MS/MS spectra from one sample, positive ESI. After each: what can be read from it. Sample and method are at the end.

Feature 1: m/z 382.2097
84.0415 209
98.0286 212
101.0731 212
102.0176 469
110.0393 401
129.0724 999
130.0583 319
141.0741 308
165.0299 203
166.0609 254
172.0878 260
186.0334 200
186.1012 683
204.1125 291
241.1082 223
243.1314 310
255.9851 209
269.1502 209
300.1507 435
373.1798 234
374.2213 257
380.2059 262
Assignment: Fragments with one fitting formula: 102.0176 C3H4NO3+. Retention time: 108 s.

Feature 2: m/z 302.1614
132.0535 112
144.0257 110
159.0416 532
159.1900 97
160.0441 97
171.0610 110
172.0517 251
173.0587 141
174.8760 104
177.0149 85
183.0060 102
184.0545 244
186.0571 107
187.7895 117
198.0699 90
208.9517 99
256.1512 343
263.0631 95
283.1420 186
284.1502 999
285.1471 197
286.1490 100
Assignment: Neutral losses: H2O to 284.1502. Retention time: 241 s.

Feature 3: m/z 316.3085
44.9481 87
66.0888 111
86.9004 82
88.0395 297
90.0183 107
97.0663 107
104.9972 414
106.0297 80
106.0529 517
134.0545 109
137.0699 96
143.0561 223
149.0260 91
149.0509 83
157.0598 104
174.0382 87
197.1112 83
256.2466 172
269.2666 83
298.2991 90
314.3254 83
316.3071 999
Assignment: Neutral losses: H2O to 298.2991. Fragments with one fitting formula: 88.0395 C3H6NO2+. Retention time: 312 s.

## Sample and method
Species: Homo sapiens
MS platform: maXis
Material: sputum
Method: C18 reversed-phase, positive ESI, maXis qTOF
Dataset: Cross Sectional CF Sputum Samples
Accession: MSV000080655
